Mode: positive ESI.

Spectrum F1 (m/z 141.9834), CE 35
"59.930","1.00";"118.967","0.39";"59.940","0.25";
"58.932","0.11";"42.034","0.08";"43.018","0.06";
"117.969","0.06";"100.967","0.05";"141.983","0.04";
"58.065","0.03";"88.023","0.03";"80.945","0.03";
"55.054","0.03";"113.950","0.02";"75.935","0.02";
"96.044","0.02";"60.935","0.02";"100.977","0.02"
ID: Reads as inorganic or metal-containing ion. tR 8.9 min.

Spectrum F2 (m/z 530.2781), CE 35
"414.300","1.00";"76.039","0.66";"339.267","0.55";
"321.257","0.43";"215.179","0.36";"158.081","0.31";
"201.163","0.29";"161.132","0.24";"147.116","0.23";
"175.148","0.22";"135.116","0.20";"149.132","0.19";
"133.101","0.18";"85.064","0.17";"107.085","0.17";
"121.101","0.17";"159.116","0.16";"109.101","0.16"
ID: Composition C26H44NO8S+; not identified further. Class: Steroids and steroid derivatives. tR 8.4 min.
Fragment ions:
  76.039 C2H6NO2+
  85.064 C5H9O+
  107.085 C8H11+
  109.101 C8H13+
  121.101 C9H13+
  133.101 C10H13+
  135.116 C10H15+
  147.116 C11H15+
  149.132 C11H17+
  158.081 C7H12NO3+
  159.116 C12H15+
  161.132 C12H17+
  175.148 C13H19+
  201.163 C15H21+
  215.179 C16H23+
  321.257 C24H33+
  339.267 C24H35O+

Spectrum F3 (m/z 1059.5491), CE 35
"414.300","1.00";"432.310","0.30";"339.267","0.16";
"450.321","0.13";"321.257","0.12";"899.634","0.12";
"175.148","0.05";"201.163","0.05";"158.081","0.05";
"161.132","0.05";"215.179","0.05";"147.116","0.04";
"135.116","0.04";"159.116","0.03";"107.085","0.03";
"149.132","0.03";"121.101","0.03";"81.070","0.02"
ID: Low-mass fragments fit 161.132 C12H17+, 158.081 C7H12NO3+. tR 8.6 min.

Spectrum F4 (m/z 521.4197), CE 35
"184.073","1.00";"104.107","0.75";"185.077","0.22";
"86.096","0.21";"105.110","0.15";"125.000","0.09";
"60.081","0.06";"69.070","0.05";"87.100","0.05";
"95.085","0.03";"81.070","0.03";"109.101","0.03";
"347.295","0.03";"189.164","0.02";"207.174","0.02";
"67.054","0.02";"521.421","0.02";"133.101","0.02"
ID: Low-mass fragments fit 104.107 C5H14NO+, 86.096 C5H12N+, 69.070 C5H9+, 60.081 C3H10N+. The spectrum may be mixed. tR 10.4 min.

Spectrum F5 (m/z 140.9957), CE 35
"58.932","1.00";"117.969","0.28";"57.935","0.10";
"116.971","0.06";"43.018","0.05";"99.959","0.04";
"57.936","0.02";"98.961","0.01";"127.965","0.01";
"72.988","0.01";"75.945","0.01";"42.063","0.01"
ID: Reads as inorganic or metal-containing ion. The spectrum may be mixed. tR 10.5 min.

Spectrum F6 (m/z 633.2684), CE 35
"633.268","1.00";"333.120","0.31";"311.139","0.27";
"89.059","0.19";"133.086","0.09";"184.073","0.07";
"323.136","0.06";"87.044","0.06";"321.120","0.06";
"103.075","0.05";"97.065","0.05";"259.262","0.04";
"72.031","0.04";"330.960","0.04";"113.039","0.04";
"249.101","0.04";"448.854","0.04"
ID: Tentatively C=CC1=C(C)C(C=c2[nH]c(=Cc3[nH]c(C=C4NC(=O)C(C)=C4CCC(=O)OC)c(CCC(=O)OC)c3C)c(C)c2C=C)=NC1=O or a related isomer (C35H38N4O6, [M+Na]+). Class: Tetrapyrroles and derivatives. This ion alone may not settle the call. tR 9.5 min.
Fragment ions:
  87.044 C4H7O2+
  97.065 C6H9O+
  103.075 C5H11O2+
  184.073 C10H11NNaO+
  249.101 C16H13N2O+
  321.120 C17H18N2NaO3+
  323.136 C17H20N2NaO3+
  333.120 C18H18N2NaO3+
  633.268 C35H38N4NaO6+ precursor

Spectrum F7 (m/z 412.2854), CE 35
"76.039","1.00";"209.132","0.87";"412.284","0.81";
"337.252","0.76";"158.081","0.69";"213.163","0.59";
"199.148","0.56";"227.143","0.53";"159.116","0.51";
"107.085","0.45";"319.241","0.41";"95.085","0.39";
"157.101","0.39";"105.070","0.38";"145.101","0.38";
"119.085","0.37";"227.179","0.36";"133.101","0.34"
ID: Ion C26H38NO3+, likely [M+H-2H2O]+ of C26H41NO5; structure open. Class: Steroids and steroid derivatives. tR 8.3 min.
Fragment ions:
  76.039 C2H6NO2+
  95.085 C7H11+
  105.070 C8H9+
  107.085 C8H11+
  119.085 C9H11+
  133.101 C10H13+
  145.101 C11H13+
  157.101 C12H13+
  158.081 C7H12NO3+
  159.116 C12H15+
  199.148 C15H19+
  209.132 C16H17+
  213.163 C16H21+
  227.143 C16H19O+
  227.179 C17H23+
  319.241 C24H31+ (loss of C2H7NO3)
  337.252 C24H33O+ (loss of C2H5NO2)
  412.284 C26H38NO3+ precursor

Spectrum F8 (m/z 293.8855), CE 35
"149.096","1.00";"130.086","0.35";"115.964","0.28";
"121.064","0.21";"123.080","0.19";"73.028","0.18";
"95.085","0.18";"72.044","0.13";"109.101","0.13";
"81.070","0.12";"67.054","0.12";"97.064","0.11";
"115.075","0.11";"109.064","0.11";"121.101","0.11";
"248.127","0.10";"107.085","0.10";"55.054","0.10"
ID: Low-mass fragments fit 81.070 C6H9+, 73.028 C3H5O2+, 72.044 C3H6NO+, 67.054 C5H7+, 55.054 C4H7+. tR 10.5 min.

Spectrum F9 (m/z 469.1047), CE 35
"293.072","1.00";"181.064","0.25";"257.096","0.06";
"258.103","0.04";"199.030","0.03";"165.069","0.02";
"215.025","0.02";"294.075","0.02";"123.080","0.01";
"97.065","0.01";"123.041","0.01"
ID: Ion formula probably C25H22ClO7+. tR 8.4 min.
Fragment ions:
  181.064 C13H9O+
  257.096 C19H13O+
  293.072 C19H14ClO+

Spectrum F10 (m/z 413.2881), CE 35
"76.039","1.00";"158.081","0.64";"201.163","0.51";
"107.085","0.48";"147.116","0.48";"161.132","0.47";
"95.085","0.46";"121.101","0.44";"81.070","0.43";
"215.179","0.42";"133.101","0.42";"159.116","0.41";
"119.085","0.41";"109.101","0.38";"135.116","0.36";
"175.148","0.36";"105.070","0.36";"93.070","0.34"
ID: Composition C23H41O6+; not identified further. Possibly formed in the source. tR 8.3 min.
Fragment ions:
  81.070 C6H9+
  93.070 C7H9+
  95.085 C7H11+
  105.070 C8H9+
  107.085 C8H11+
  109.101 C8H13+
  119.085 C9H11+
  121.101 C9H13+
  133.101 C10H13+
  135.116 C10H15+
  147.116 C11H15+
  159.116 C12H15+
  161.132 C12H17+
  175.148 C13H19+
  201.163 C15H21+
  215.179 C16H23+

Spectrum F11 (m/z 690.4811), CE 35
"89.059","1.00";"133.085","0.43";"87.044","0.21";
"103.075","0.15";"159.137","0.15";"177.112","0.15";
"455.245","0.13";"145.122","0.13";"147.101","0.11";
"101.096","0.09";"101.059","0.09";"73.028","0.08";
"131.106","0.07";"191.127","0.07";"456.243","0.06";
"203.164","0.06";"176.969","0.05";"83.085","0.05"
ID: Low-mass fragments fit 159.137 C9H19O2+, 147.101 C7H15O3+, 145.122 C8H17O2+, 133.085 C6H13O3+, 131.106 C7H15O2+, 103.075 C5H11O2+, 101.096 C6H13O+, 101.059 C5H9O2+, 89.059 C4H9O2+, 87.044 C4H7O2+, 73.028 C3H5O2+. tR 9.6 min.

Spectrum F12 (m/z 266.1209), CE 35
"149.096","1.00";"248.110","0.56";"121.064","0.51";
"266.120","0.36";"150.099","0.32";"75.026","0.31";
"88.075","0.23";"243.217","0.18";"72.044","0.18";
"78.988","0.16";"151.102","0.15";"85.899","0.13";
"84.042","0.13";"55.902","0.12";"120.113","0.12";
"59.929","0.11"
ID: Tentative formulas, best first: C14H20NO2S+ 0.82. If right, neutral C14H19NO2S, [M+H]+. Assuming C14H20NO2S+: fragment formulas: 248.110 C14H18NOS+, 149.096 C10H13O+, 121.064 C8H9O+, 88.075 C4H10NO+, 75.026 C3H7S+, 72.044 C3H6NO+. Losses from the precursor: H2O to 248.110. tR 8.5 min.

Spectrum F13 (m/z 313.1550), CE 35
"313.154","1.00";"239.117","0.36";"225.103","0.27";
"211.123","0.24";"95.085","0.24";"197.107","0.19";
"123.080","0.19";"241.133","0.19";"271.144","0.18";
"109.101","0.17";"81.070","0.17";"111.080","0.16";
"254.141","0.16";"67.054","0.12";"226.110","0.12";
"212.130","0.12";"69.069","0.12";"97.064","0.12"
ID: Ion formula probably C18H21N2O3+. tR 8.6 min.
Fragment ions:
  67.054 C5H7+
  69.069 C5H9+
  81.070 C6H9+
  95.085 C7H11+
  97.064 C6H9O+
  109.101 C8H13+
  111.080 C7H11O+
  123.080 C8H11O+
  197.107 C13H13N2+
  211.123 C14H15N2+
  212.130 C14H16N2+•
  226.110 C14H14N2O+•
  239.117 C15H15N2O+ (loss of C3H6O2)
  241.133 C15H17N2O+ (loss of C3H4O2)
  254.141 C16H18N2O+•
  271.144 C16H19N2O2+ (loss of C2H2O)
  313.154 C18H21N2O3+ precursor

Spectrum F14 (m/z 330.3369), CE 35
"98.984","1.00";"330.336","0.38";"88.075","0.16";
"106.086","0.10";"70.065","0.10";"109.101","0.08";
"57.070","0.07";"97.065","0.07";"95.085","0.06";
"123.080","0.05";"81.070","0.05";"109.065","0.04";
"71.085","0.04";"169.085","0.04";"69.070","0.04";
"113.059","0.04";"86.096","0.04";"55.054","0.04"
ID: Ion C20H44NO2+, likely [M+NH4]+ of C20H40O2; structure open. Much of the strong signal is not assigned to this ion. tR 9.1 min.

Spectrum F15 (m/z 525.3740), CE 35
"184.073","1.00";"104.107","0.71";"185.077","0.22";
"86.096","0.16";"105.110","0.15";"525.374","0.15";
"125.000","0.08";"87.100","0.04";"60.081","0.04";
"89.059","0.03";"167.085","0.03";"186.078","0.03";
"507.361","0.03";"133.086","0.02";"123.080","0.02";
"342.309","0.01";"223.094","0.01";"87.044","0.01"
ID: Low-mass fragments fit 104.107 C5H14NO+, 86.096 C5H12N+. tR 8.8 min.

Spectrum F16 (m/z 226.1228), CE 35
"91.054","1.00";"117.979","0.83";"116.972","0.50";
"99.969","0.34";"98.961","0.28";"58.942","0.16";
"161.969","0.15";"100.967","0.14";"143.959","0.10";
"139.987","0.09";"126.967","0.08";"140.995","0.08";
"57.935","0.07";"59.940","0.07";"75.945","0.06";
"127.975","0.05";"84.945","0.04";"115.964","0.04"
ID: Ion formula probably C15H16NO+. The call may need more than this one scan. Much of the strong signal is not assigned to this ion. tR 8.9 min.

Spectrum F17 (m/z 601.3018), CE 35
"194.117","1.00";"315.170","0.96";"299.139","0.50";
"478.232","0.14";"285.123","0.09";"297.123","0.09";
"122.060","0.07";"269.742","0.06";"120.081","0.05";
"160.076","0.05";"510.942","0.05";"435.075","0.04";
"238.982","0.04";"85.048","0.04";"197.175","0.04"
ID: Ion C34H41N4O6+, likely [M+H]+ of C34H40N4O6; structure open. Class: Tetrapyrroles and derivatives. tR 9.1 min.
Fragment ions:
  120.081 C8H10N+
  122.060 C7H8NO+
  160.076 C10H10NO+
  194.117 C11H16NO2+
  285.123 C16H17N2O3+
  297.123 C17H17N2O3+
  299.139 C17H19N2O3+
  315.170 C18H23N2O3+
  478.232 C27H32N3O5+

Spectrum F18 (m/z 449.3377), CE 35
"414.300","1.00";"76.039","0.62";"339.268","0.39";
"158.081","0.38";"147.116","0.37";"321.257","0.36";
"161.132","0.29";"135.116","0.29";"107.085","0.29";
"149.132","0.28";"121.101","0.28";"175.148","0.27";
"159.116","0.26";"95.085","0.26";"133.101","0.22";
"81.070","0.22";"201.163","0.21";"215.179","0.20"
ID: Ion formula probably C26H45N2O4+. tR 8.6 min.
Ranked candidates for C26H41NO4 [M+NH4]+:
  CC(CCC(=O)NCC(=O)O)C1CCC2C3CC=C4CC(O)CCC4(C)C3CCC12C (12%)
  other (88%)
Fragment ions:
  76.039 C2H6NO2+
  81.070 C6H9+
  95.085 C7H11+
  107.085 C8H11+
  121.101 C9H13+
  133.101 C10H13+
  135.116 C10H15+
  147.116 C11H15+
  149.132 C11H17+
  158.081 C7H12NO3+
  159.116 C12H15+
  161.132 C12H17+
  175.148 C13H19+
  201.163 C15H21+
  215.179 C16H23+
  321.257 C24H33+
  339.268 C24H35O+
  414.300 C26H40NO3+ (loss of H2O + NH3)

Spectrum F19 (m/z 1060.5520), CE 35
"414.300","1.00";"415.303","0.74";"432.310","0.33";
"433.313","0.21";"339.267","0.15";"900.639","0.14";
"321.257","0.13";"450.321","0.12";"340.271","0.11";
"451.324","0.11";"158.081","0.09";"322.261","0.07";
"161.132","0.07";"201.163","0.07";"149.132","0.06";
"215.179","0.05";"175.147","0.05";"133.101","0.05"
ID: Low-mass fragments fit 161.132 C12H17+, 158.081 C7H12NO3+, 149.132 C11H17+. tR 8.6 min.

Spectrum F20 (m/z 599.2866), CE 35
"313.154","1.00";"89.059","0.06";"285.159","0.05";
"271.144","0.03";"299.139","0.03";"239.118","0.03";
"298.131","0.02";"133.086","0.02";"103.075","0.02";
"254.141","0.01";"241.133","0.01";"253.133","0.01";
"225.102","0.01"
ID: Tentatively C=CC1=C(C)C(=Cc2[nH]c(Cc3[nH]c(C=C4NC(=O)C(C=C)=C4C)c(C)c3CCC(=O)OC)c(CCC(=O)O)c2C)NC1=O or a related isomer (C34H38N4O6, [M+H]+). Class: Tetrapyrroles and derivatives. tR 10.0 min.
Ranked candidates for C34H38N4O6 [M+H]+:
  C=CC1=C(C)C(=Cc2[nH]c(Cc3[nH]c(C=C4NC(=O)C(C)=C4C=C)c(C)c3CCC(=O)O)c(CCC(=O)OC)c2C)NC1=O (11%)
  C=CC1=C(C)C(=O)NC1=Cc1[nH]c(C(C)c2[nH]c(C=C3NC(=O)C(C)=C3C=C)c(C)c2CCC(=O)O)c(CCC(=O)O)c1C (8%)
  C=CC1=C(C)C(=Cc2[nH]c(Cc3[nH]c(C=C4NC(=O)C(C)=C4C=C)c(C)c3CCC(=O)OC)c(CCC(=O)O)c2C)NC1=O (8%)
  C=CC1=C(C)C(=Cc2[nH]c(Cc3[nH]c(C=C4NC(=O)C(C=C)=C4C)c(C)c3CCC(=O)OC)c(CCC(=O)O)c2C)NC1=O (6%)
  C=CC1=C(C)C(=O)NC1=Cc1[nH]c(Cc2[nH]c(C=C3NC(=O)C(C)=C3C=C)c(C)c2CCC(=O)OC)c(CCC(=O)O)c1C (4%)
  other (63%)
Fragment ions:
  285.159 C17H21N2O2+
  313.154 C18H21N2O3+

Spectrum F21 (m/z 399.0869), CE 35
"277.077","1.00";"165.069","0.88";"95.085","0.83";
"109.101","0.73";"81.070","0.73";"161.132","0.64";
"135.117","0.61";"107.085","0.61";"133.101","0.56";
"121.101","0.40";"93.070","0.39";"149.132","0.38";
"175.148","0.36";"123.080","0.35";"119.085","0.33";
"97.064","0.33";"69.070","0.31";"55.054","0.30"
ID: Low-mass fragments fit 161.132 C12H17+, 149.132 C11H17+, 135.117 C10H15+, 133.101 C10H13+, 123.080 C8H11O+, 121.101 C9H13+, 119.085 C9H11+, 109.101 C8H13+, 107.085 C8H11+, 97.064 C6H9O+, 95.085 C7H11+, 93.070 C7H9+, 81.070 C6H9+, 69.070 C5H9+, 55.054 C4H7+. The spectrum may be mixed. tR 8.9 min.

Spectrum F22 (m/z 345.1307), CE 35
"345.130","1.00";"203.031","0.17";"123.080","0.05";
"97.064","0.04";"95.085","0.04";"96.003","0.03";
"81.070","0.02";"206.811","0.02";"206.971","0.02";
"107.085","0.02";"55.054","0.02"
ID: Ion formula probably C17H22NaO6+. tR 8.9 min.
Fragment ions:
  55.054 C4H7+
  81.070 C6H9+
  95.085 C7H11+
  97.064 C6H9O+
  107.085 C8H11+
  123.080 C8H11O+
  203.031 C9H8NaO4+
  345.130 C17H22NaO6+ precursor

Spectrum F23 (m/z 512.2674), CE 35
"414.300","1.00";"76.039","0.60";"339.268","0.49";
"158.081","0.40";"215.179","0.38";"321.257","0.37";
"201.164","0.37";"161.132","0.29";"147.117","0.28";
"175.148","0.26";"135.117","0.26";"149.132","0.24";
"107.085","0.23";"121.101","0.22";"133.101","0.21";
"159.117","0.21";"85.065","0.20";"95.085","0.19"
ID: Likely glycodeoxycholic acid 3-sulfate, CC(CCC(=O)NCC(=O)O)C1CCC2C3CCC4CC(OS(=O)(=O)O)CCC4(C)C3CC(O)C12C or a close isomer (C26H43NO8S, [M+H-H2O]+). Class: Steroids and steroid derivatives. tR 8.3 min.
Ranked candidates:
  glycodeoxycholic acid 3-sulfate, CC(CCC(=O)NCC(=O)O)C1CCC2C3CCC4CC(OS(=O)(=O)O)CCC4(C)C3CC(O)C12C as [M+H-H2O]+ (27%)
  CC(CCC(=O)NCC(=O)O)C1CCC2C3C(O)CC4CC(OS(=O)(=O)O)CCC4(C)C3CCC12C as [M+H-H2O]+ (10%)
  CC(CCC(=O)NCC(=O)O)C1CCC2C3C=CC4CC(OS(=O)(=O)O)CCC4(C)C3CCC12C as [M+H]+ (in silico) (3%)
  other (60%)
Fragment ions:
  76.039 C2H6NO2+
  85.065 C5H9O+
  95.085 C7H11+
  107.085 C8H11+
  121.101 C9H13+
  133.101 C10H13+
  135.117 C10H15+
  147.117 C11H15+
  149.132 C11H17+
  158.081 C7H12NO3+
  159.117 C12H15+
  161.132 C12H17+
  175.148 C13H19+
  201.164 C15H21+
  215.179 C16H23+
  321.257 C24H33+
  339.268 C24H35O+
  414.300 C26H40NO3+ (loss of H2O4S)

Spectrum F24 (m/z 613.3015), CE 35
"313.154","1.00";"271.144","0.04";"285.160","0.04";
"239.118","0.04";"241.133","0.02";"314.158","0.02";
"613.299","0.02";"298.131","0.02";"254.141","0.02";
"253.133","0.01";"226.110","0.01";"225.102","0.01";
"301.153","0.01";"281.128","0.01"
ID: Tentatively C=CC1=C(C)C(=Cc2[nH]c(Cc3[nH]c(C=C4NC(=O)C(C=C)=C4C)c(C)c3CCC(=O)OC)c(CCC(=O)OC)c2C)NC1=O or a related isomer (C35H40N4O6, [M+H]+). Class: Tetrapyrroles and derivatives. tR 9.7 min.
Ranked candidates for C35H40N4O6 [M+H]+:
  C=CC1=C(C)C(=Cc2[nH]c(Cc3[nH]c(C=C4NC(=O)C(C)=C4C=C)c(C)c3CCC(=O)OC)c(CCC(=O)OC)c2C)NC1=O (30%)
  C=CC1=C(C)C(=O)NC1=Cc1[nH]c(Cc2[nH]c(C=C3NC(=O)C(C)=C3C=C)c(C)c2CCC(=O)OC)c(CCC(=O)OC)c1C (17%)
  C=CC1=C(C)C(=Cc2[nH]c(Cc3[nH]c(C=C4NC(=O)C(C=C)=C4C)c(C)c3C(C)CC(=O)O)c(C(C)CC(=O)O)c2C)NC1=O (8%)
  C=CC1=C(C)C(=Cc2[nH]c(Cc3[nH]c(C=C4NC(=O)C(C=C)=C4C)c(C)c3CCC(=O)OC)c(CCC(=O)OC)c2C)NC1=O (7%)
  C=CC1=C(C)C(=O)NC1=Cc1[nH]c(Cc2[nH]c(C=C3NC(=O)C(C)=C3C=C)c(C)c2CC(C)C(=O)O)c(CC(C)C(=O)O)c1C (4%)
  other (34%)
Fragment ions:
  271.144 C16H19N2O2+
  285.160 C17H21N2O2+
  313.154 C18H21N2O3+
  613.299 C35H41N4O6+ precursor

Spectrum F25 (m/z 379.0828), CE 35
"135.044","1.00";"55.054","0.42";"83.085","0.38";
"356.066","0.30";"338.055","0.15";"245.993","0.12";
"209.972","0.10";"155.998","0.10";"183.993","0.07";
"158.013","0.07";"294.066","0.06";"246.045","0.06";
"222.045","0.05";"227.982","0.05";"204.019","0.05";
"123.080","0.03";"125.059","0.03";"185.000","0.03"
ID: Low-mass fragments fit 83.085 C6H11+, 55.054 C4H7+. tR 8.6 min.

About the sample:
Organism: Homo sapiens
Mass spectrometer: Thermo Orbitrap Fusion Lumos Tribrid
Material: bone marrow serum
Method: reversed-phase positive
Time: day 28 after CAR T infusion
Treatment: CD19 CAR T cell therapy
Clinical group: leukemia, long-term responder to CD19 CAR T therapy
Run details: sample source: Bone marrow serum
Study: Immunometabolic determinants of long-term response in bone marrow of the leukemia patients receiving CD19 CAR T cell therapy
